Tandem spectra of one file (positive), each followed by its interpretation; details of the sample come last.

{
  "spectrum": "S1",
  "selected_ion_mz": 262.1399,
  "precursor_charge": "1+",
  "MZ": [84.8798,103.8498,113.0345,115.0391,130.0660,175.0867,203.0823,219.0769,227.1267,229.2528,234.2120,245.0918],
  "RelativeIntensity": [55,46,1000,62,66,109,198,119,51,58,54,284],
  "ann": ["","","C4H5N2O2+","","C9H8N+","","","","","","",""]
}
Ion formula probably C10H20N3O5+. Another ion of the same compound would help confirm this. tR 0.7 min.

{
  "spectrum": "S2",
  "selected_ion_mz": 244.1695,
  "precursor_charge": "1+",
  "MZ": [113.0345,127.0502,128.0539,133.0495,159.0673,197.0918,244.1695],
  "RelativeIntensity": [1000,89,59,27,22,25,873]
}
Formula: undetermined. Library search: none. tR 0.8 min.

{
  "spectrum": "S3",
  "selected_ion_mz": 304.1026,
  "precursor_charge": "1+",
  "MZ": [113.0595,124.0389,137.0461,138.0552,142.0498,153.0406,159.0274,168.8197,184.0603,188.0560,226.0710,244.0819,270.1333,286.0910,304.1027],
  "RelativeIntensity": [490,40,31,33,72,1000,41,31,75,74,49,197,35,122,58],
  "ann": ["C6H9O2+","","","","C6H8NO3+","C5H5N4O2+","C5H4N4NaO+","","","C8H6N5O+","","","","C11H13N5NaO3+","precursor"]
}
Ion formula probably C11H15N5NaO4+. Another ion of the same compound would help confirm this. tR 1.1 min.

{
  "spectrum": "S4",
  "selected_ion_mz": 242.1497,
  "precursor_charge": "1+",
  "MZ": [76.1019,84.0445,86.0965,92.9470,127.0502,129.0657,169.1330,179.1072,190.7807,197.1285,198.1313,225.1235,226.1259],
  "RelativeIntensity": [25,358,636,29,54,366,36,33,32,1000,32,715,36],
  "ann": ["","C4H6NO+","C5H12N+","","C5H7N2O2+","C5H9N2O2+","","","","C10H17N2O2+","","C11H17N2O3+",""]
}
Tentatively CC(C)CC1NC(=O)C(CCC(N)=O)NC1=O or a related isomer (C11H19N3O3, [M+H]+). tR 1.2 min.
Structure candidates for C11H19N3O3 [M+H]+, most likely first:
  CC(C)CC1NC(=O)C(CCC(N)=O)NC1=O 0.37
  3-(5-butan-2-yl-3,6-dioxopiperazin-2-yl)propanamide, CCC(C)C1NC(=O)C(CCC(N)=O)NC1=O (in silico) 0.03
  something else 0.60

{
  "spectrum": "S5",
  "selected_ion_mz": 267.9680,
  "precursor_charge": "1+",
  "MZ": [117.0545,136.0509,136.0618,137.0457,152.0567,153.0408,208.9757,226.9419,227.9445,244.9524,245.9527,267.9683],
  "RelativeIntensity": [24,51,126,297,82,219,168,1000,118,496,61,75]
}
Formula: undetermined. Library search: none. tR 1.4 min.

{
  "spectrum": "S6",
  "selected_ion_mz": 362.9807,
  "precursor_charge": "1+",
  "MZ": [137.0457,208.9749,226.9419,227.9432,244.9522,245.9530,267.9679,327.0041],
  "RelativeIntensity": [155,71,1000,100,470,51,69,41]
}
Reads as inorganic or metal-containing ion. tR 1.6 min.

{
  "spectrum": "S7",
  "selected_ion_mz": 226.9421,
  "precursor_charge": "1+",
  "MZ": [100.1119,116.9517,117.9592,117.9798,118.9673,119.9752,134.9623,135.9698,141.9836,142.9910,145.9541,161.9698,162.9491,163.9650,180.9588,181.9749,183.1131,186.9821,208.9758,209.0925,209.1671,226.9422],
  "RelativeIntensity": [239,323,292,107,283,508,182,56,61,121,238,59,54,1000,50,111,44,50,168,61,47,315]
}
Reads as inorganic or metal-containing ion. tR 2.0 min.

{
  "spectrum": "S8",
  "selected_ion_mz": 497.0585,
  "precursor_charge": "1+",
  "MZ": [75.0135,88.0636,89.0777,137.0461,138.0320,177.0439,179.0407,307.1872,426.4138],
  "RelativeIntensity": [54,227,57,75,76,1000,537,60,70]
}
Small ions: 137.0461 C5H5N4O+. Ranked ion formulas (unconfirmed): C22H17N4O6S2+, score 0.09. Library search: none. tR 2.3 min.

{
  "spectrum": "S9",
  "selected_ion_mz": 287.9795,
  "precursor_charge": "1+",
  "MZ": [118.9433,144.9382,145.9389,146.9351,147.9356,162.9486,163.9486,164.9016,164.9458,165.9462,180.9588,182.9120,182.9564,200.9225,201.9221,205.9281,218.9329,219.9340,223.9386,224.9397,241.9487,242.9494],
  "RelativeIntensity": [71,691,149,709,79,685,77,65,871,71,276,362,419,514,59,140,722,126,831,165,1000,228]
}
Reads as inorganic or metal-containing ion. tR 2.5 min.

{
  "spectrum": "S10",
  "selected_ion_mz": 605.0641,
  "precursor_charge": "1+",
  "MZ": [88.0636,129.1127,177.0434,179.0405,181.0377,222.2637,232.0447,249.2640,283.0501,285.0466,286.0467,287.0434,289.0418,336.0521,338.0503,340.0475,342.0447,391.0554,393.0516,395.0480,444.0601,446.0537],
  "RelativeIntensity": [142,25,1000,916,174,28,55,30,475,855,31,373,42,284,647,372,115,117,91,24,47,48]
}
Formula: undetermined. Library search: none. tR 2.5 min.

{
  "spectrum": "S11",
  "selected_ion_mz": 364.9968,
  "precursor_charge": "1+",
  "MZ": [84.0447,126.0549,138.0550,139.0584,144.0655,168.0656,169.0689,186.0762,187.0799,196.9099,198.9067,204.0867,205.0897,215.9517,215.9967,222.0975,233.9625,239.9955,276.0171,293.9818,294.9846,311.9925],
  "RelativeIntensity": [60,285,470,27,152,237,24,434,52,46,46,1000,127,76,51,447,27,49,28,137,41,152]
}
Small ions: 144.0655 C6H10NO3+, 138.0550 C7H8NO2+, 126.0549 C6H8NO2+, 84.0447 C4H6NO+. Formula: undetermined. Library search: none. tR 2.6 min.

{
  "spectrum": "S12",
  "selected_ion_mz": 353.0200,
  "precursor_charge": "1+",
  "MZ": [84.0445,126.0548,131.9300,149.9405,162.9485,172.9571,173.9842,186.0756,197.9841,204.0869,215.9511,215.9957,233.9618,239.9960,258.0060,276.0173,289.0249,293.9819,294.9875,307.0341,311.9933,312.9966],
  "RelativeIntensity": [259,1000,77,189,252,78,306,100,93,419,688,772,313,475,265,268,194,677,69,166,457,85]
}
Mass differences fit C8H13NO5 to 149.9405. Small ions: 126.0548 C6H8NO2+, 84.0445 C4H6NO+. Commonly read as 84.0445 (glutamate or glutamine fragment), though other structures fit. Formula: undetermined. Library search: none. tR 2.6 min.

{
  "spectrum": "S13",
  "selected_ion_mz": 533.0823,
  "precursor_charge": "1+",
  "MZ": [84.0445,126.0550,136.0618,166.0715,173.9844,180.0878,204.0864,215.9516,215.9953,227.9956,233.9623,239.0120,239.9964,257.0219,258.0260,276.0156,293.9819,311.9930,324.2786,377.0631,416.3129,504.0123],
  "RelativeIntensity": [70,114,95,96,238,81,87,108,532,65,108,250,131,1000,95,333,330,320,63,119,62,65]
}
Small ions: 136.0618 C5H6N5+, 126.0550 C6H8NO2+, 84.0445 C4H6NO+. Formula: undetermined. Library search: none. tR 2.6 min.

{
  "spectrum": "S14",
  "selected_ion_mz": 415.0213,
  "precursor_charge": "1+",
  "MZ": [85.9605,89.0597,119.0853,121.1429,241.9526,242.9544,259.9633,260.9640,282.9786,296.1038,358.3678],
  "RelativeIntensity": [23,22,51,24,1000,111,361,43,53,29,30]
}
Reads as inorganic or metal-containing ion. tR 2.7 min.

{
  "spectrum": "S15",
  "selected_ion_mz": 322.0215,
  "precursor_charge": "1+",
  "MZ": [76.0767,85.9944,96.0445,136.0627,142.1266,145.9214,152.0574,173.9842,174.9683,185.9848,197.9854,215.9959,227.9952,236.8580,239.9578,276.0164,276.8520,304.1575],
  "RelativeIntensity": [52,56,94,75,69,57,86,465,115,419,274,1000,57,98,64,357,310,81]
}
Mass differences fit CH2O2 to 276.0164. Small ions: 96.0445 C5H6NO+. Formula: undetermined. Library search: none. tR 2.7 min.

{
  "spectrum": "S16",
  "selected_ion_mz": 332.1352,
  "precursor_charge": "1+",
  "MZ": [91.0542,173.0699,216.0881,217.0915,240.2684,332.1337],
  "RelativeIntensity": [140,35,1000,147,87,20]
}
Small ions: 91.0542 C7H7+. Formula: undetermined. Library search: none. tR 3.0 min.

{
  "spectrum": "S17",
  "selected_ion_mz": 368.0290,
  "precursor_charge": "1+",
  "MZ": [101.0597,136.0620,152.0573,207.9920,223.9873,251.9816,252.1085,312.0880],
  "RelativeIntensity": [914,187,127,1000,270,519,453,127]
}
Small ions: 136.0620 C5H6N5+, 101.0597 C5H9O2+. Commonly read as 136.0620 (protonated adenine), though other structures fit. Formula: undetermined. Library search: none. tR 3.1 min.

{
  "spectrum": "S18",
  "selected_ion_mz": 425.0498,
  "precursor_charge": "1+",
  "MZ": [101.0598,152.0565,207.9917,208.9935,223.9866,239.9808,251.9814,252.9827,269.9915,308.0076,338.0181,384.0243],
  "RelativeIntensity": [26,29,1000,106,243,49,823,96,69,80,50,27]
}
Ranked ion formulas (unconfirmed): C13H17N2O12S+, score 0.25. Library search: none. tR 3.1 min.

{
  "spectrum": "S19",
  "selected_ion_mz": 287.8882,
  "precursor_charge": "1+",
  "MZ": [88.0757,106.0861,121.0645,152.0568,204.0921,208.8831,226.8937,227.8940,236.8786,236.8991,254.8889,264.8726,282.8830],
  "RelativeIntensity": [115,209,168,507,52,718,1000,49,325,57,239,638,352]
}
Reads as inorganic or metal-containing ion. tR 3.7 min.

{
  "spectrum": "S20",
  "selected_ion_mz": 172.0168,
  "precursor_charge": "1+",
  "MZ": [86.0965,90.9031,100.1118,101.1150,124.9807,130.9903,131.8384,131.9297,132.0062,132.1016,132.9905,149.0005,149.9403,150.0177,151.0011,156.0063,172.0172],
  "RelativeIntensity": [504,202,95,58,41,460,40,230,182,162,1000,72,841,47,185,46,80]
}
Formula: undetermined. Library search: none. tR 4.1 min.

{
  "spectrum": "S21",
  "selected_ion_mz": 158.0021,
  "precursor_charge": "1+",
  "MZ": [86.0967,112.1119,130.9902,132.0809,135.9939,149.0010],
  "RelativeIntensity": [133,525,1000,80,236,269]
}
Mass differences fit HCN to 130.9902. Formula: undetermined. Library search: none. tR 4.1 min.

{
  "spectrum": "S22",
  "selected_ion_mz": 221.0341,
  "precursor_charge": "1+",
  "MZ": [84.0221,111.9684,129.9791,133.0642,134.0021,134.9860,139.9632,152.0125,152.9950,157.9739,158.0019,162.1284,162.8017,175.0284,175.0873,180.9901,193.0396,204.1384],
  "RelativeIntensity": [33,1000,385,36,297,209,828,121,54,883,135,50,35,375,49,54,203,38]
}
Mass differences fit CO to 193.0396, CH2O2 to 175.0284. Formula: undetermined. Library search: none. tR 4.2 min.

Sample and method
Organism or sample type: Homo sapiens
Acquired on: Q Exactive
Treatment: tobramycin
Extract: methanol, then water/methanol 4:1
Clinical group: cystic fibrosis
Method: HILIC positive DDA Q Exactive
Material: sputum
Aspergillus reads: absent
Project: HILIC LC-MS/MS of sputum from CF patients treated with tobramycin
Keywords: Cystic fibrosis, HILIC, Sputum
